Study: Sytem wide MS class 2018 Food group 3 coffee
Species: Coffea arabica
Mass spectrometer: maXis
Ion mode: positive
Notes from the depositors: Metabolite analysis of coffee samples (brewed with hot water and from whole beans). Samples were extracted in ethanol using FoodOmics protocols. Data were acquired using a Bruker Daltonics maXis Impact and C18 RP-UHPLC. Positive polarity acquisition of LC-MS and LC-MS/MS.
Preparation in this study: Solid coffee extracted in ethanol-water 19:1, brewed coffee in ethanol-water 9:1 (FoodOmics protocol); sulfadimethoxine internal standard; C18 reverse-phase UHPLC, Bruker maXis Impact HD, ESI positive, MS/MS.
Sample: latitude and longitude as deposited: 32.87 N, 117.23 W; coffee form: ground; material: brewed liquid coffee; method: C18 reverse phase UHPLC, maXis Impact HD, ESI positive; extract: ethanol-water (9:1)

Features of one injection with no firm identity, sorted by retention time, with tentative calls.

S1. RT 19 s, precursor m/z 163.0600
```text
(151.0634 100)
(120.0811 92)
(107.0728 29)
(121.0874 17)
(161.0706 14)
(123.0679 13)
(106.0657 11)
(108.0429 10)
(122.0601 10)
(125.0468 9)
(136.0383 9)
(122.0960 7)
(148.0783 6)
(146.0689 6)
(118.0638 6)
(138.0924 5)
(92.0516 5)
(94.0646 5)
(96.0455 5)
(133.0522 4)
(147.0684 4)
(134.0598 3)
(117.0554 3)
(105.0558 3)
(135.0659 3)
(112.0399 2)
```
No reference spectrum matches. No confident formula.

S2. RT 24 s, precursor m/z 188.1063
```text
(188.1067 100) = C12H14NO+ precursor
(160.1121 39) = C11H14N+ loss of CO
(144.0805 32) = C10H10N+ loss of C2H4O
(132.0804 14) = C9H10N+ loss of C3H4O
(158.0973 8) = C11H12N+ loss of CH2O
(112.0764 8) = C6H10NO+ loss of C6H4
(145.0840 8)
(130.0642 6) = C9H8N+ loss of C3H6O
(140.0701 5)
(134.0607 5) = C8H8NO+ loss of C4H6
(131.0731 4) = C9H9N+•
(118.0654 3) = C8H8N+ loss of C4H6O
(173.0831 3)
(146.0913 3)
(160.0774 3)
(159.1041 3)
(162.0927 3)
(133.0508 3)
(161.1149 2)
(117.0572 2)
(105.0714 2)
(129.0685 2)
(186.0913 2)
(172.0726 2)
(128.0594 2)
(152.0333 2)
(142.0686 1)
(79.0545 1)
```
Tentative composition C12H14NO+. Estimated probability 0.81.

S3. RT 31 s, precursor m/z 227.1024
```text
(181.0964 100) = C9H13N2O2+ loss of CH2O2
(84.0453 55) = C4H6NO+
(70.0665 53)
(116.0705 42) = C5H10NO2+
(125.0706 40) = C6H9N2O+
(180.1039 26)
(137.0589 24) = C8H9O2+ loss of C2H6N2O2
(153.1037 21)
(166.0854 18) = C9H12NO2+ loss of CH3NO2
(123.0549 16) = C6H7N2O+
(134.0588 15)
(165.0586 14)
(138.0790 13) = C7H10N2O+•
(124.0746 13)
(152.0702 13) = C8H10NO2+ loss of C2H5NO2
(209.0957 13)
(151.0840 13)
(136.0768 12)
(98.0649 11)
(180.0666 11)
(150.0899 10)
(138.0546 10) = C7H8NO2+ loss of C3H7NO2
(179.1106 9)
(135.0645 9) = C5H11O4+ loss of C5H4N2
(122.0587 9)
(110.0596 8) = C6H8NO+
(111.0398 8)
(184.0973 8) = C9H14NO3+ loss of HNCO
```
Tentative composition C10H15N2O4+. The call may need more than this one scan. Estimated probability 0.68.

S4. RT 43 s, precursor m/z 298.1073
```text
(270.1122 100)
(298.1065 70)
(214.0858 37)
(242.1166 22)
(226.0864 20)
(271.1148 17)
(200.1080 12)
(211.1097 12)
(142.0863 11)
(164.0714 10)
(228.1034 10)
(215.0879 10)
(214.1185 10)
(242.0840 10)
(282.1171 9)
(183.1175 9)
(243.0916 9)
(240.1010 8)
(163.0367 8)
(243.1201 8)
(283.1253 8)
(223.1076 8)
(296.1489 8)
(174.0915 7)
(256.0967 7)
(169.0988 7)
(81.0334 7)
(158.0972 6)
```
Reads as metal adduct ion. Estimated probability 0.55.

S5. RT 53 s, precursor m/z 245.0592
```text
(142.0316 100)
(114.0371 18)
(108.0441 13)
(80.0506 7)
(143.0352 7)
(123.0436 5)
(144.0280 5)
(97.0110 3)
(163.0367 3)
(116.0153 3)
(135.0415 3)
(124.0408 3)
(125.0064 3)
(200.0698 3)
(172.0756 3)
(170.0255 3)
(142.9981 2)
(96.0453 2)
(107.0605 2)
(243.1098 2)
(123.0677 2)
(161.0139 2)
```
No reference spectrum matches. Formula candidates: C9H13N2O4S+, score 0.35. By mass alone: 108.0441 C6H6NO+.

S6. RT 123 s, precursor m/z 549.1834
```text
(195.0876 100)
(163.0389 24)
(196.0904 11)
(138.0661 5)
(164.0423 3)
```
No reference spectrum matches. Formula candidates: C25H33N4O6S2+, score 0.17. By mass alone: 138.0661 C6H8N3O+.

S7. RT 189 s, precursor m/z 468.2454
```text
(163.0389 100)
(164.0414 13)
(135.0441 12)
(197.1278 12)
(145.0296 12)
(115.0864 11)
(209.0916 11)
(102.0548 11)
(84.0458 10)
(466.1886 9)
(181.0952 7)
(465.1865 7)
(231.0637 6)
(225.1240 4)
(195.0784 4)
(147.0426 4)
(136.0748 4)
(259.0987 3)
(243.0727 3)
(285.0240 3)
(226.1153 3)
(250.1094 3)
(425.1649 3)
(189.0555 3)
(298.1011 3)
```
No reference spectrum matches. No confident formula. By mass alone: 115.0864 C5H11N2O+, 102.0548 C4H8NO2+.

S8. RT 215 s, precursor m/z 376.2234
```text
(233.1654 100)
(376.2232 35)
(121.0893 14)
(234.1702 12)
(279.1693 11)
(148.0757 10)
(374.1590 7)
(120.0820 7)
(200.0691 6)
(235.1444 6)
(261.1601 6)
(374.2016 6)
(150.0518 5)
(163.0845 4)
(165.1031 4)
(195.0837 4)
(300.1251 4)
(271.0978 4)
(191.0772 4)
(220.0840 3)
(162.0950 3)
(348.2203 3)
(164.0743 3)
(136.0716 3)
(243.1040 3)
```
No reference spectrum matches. Formula candidates: C20H30N3O4+, score 0.25.

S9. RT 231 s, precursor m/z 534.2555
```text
(136.0757 100) = C8H10NO+
(163.0391 25) = C9H7O3+
(240.0978 21) = C10H14N3O4+
(295.1672 15) = C18H21N3O+•
(532.1981 13)
(84.0453 10) = C4H6NO+
(129.0652 8) = C5H9N2O2+
(195.0867 8)
(137.0779 8)
(212.1034 7) = C9H14N3O3+
(358.1396 7) = C18H20N3O5+
(297.0721 7) = C12H13N2O7+
(247.1122 6) = C18H15O+
(531.2046 5)
(153.0582 5)
(531.2480 5)
(372.2566 5)
(325.0810 5)
(531.1738 5)
(243.1034 5)
(116.0699 4) = C5H10NO2+
(132.1027 4) = C6H14NO2+
(150.0547 4) = C8H8NO2+
(177.0559 4)
(167.0802 4)
(181.0920 4)
(120.0835 4)
(340.1202 4)
```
C25H36N5O8+; most likely C25H35N5O8 as [M+H]+. No structure assigned. Likely class: Polypeptides. Estimated probability 0.88.
Possible structures for C25H35N5O8 [M+H]+ (probability): CC(C)CC(NC(=O)C(Cc1ccc(O)cc1)NC(=O)C(CCC(N)=O)NC(=O)C1CCC(=O)N1)C(=O)O (in silico) (8%) | CCC(C)C(NC(=O)C(Cc1ccc(O)cc1)NC(=O)C(CCC(N)=O)NC(=O)C1CCC(=O)N1)C(=O)O (in silico) (4%) | something else (88%)

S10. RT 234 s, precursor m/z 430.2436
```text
(216.1231 100) = C10H18NO4+
(159.0648 36) = C7H11O4+
(81.0335 24) = C5H5O+
(428.1706 21)
(217.1292 18)
(243.0662 18)
(115.0395 17) = C5H7O3+
(123.1196 15)
(430.2379 14)
(195.0833 12)
(177.0548 11) = C10H9O3+
(147.0409 11)
(428.2099 11)
(99.0467 10)
(242.1399 9)
(176.0888 7)
(163.0385 7) = C9H7O3+
(84.0827 6)
(215.0745 6)
(218.0822 6)
(273.0842 6)
(263.1058 6)
(302.1335 6)
(150.0560 6)
(249.0317 6)
(414.1475 6)
(385.1420 5)
(190.0896 5)
```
Tentative composition C21H36NO8+. Estimated probability 0.78.

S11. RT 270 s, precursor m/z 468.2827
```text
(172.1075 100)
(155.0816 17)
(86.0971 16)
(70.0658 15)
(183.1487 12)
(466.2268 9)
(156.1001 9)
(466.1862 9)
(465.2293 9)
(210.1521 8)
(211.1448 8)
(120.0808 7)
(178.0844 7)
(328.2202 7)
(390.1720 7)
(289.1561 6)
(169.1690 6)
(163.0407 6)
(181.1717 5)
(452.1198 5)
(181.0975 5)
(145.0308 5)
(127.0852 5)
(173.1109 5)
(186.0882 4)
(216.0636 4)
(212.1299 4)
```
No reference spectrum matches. No confident formula. By mass alone: 172.1075 C7H14N3O2+, 155.0816 C7H11N2O2+, 120.0808 C8H10N+.

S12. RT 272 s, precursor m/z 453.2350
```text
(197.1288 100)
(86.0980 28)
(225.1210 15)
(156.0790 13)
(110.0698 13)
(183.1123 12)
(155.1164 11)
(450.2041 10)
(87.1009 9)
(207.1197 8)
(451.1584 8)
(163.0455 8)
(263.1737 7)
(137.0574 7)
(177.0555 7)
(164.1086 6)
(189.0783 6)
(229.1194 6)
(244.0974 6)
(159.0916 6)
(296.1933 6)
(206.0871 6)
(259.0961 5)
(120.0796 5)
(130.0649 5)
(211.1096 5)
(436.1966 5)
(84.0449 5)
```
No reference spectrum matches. No confident formula. By mass alone: 159.0916 C10H11N2+, 130.0649 C9H8N+, 84.0449 C4H6NO+.

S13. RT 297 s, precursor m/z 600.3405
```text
(120.0804 100) = C8H10N+
(372.1930 21)
(418.2035 21)
(86.0972 18) = C5H12N+
(116.0711 16) = C5H10NO2+
(147.0437 14) = C9H7O2+
(197.1298 10)
(436.2154 10) = C29H28N2O2+•
(598.2272 7)
(437.1662 7)
(597.2338 7)
(136.0741 7)
(137.0595 7) = C8H9O2+
(233.1658 6) = C14H21N2O+
(257.1071 6) = C18H13N2+
(365.1654 6)
(409.1743 6)
(598.2997 6)
(163.0376 6)
(485.2811 6)
(504.1785 5)
(281.1494 5) = C14H21N2O4+
(121.0867 5)
(225.1198 5) = C6H17N4O5+
(341.0973 5)
(597.1913 5)
(381.1786 5)
(253.1162 5)
```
C31H46N5O7+; most likely C31H45N5O7 as [M+H]+. No structure assigned. This scan alone may not settle the call. Estimated probability 0.93.
Possible structures for C31H45N5O7 [M+H]+ (probability): CCC(C)C(NC(=O)C(Cc1ccccc1)NC(=O)C(CC(C)C)NC(=O)C1CCC(=O)N1)C(=O)N1CCCC1C(=O)O (in silico) (8%) | CCC(C)C(NC(=O)C1CCC(=O)N1)C(=O)NC(Cc1ccccc1)C(=O)NC(C(=O)N1CCCC1C(=O)O)C(C)CC (in silico) (6%) | something else (86%)

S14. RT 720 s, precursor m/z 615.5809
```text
(615.5821 100) = C38H76N2NaO2+ precursor
(559.5182 13) = C34H68N2NaO2+ loss of C4H8
(560.5202 6)
(195.9722 2)
(317.8826 2)
(295.8961 1)
(220.9572 1)
```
Likely CCCCCCCCCCCCCCCCCC(=O)NCCNC(=O)CCCCCCCCCCCCCCCCC or a close isomer (C38H76N2O2, [M+Na]+). Likely class: Fatty Acyls. Another ion of the same compound would help confirm this. Estimated probability 0.71.
